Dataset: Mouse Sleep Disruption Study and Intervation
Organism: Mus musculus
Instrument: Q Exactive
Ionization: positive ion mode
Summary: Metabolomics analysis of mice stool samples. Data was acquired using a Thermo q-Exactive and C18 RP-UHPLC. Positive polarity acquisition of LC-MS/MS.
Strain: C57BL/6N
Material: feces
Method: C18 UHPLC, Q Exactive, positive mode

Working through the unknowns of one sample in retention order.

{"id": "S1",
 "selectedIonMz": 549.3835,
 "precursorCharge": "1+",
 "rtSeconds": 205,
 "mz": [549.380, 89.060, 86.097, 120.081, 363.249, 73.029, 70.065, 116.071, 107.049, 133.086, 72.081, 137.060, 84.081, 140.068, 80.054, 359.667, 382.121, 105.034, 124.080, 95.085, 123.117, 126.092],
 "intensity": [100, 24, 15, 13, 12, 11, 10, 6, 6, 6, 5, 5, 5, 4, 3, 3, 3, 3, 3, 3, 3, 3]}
Fragments with one fitting formula: 120.081 C8H10N+, 116.071 C5H10NO2+, 89.060 C4H9O2+, 86.097 C5H12N+, 84.081 C5H10N+, 73.029 C3H5O2+, 72.081 C4H10N+, 70.065 C4H8N+. Possible markers: 120.081 (phenylalanine immonium), 89.060 (polyethylene glycol unit), 86.097 (leucine or isoleucine immonium). No confident formula. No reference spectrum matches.

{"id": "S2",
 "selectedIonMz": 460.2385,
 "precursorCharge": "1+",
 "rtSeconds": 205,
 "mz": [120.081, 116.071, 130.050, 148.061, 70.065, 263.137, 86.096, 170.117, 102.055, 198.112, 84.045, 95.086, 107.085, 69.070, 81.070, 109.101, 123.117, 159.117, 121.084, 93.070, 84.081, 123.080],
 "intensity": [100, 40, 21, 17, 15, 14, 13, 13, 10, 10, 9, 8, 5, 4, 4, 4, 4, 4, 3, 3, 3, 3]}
Ion formula probably C19H34N5O8+. This spectrum alone may not be enough to confirm it. (p = 0.68)

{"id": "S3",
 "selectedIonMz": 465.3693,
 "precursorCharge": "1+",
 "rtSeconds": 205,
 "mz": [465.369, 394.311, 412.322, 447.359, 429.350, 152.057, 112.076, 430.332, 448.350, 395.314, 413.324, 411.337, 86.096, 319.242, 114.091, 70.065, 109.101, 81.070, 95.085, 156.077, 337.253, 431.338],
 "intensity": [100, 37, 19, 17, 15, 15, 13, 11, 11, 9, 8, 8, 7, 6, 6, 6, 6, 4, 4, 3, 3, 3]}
Mass differences fit H2O to 447.359, H2O + NH3 to 430.332, 2 H2O to 429.350, 3 H2O to 411.337. Likely 1,3-diaminopropane-CA, CC(CCC(=O)NCCCN)C1CCC2C3C(O)CC4CC(O)CCC4(C)C3CC(O)C12C or a close isomer (C27H48N2O4, [M+H]+). Class: Steroids and steroid derivatives. (p = 0.89).
Possible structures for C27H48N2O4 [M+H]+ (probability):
  1,3-diaminopropane-CA, CC(CCC(=O)NCCCN)C1CCC2C3C(O)CC4CC(O)CCC4(C)C3CC(O)C12C: 0.35
  CC(CCC(=O)NCCCN)C1CCC2C3C(O)C(O)C4CC(O)CCC4(C)C3CCC12C (in silico): 0.03
  not listed: 0.62

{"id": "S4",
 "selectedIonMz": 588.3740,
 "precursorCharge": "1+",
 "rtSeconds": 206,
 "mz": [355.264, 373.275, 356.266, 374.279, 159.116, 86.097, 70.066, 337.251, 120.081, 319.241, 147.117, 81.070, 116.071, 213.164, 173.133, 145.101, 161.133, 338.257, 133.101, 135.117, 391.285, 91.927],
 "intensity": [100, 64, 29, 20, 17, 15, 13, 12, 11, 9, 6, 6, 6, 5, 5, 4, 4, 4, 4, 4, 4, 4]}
Composition C30H54NO10+; not identified further. A better scan would help confirm this. Some main peaks are unassigned, so the spectrum may be mixed.

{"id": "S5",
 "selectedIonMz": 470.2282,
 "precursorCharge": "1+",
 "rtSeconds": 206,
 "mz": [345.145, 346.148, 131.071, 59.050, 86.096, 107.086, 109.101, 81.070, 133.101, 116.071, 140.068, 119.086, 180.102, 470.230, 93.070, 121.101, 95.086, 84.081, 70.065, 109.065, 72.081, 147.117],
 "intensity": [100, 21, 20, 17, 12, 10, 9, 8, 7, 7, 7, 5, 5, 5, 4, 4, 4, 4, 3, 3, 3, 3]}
Fragments with one fitting formula: 133.101 C10H13+, 116.071 C5H10NO2+, 109.101 C8H13+, 107.086 C8H11+, 86.096 C5H12N+, 81.070 C6H9+, 59.050 C3H7O+. Formula candidates: C25H32N3O6+ (score 0.30, explains 92%). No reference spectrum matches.

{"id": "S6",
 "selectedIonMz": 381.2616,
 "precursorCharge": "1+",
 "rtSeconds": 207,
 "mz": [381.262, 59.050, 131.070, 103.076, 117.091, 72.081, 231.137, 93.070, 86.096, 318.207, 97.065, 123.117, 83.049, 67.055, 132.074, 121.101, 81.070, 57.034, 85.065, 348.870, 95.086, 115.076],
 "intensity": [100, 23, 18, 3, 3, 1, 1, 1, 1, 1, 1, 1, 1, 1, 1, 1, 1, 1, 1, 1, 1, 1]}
Ion formula probably C22H37O5+. A better scan would help confirm this. (p = 0.78)

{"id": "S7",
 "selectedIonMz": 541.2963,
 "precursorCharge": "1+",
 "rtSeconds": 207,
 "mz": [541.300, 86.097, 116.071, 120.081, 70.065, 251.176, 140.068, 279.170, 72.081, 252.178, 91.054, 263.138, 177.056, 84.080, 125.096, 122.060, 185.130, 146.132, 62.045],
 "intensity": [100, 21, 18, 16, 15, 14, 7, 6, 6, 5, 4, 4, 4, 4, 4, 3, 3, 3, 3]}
Fragments with one fitting formula: 120.081 C8H10N+, 116.071 C5H10NO2+, 91.054 C7H7+, 86.097 C5H12N+, 84.080 C5H10N+, 72.081 C4H10N+, 70.065 C4H8N+. Possible markers: 120.081 (phenylalanine immonium), 91.054 (benzyl or tropylium), 86.097 (leucine or isoleucine immonium). No confident formula. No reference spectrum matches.

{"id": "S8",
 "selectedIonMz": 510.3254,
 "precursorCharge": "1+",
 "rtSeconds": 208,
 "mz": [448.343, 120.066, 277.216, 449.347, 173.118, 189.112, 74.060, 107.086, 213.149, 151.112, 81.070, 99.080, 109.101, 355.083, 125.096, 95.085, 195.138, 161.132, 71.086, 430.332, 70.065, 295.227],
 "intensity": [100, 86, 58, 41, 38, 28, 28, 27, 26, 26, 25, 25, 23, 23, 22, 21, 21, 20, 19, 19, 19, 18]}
Composition C24H48NO10+; not identified further. A better scan would help confirm this. (p = 0.91)
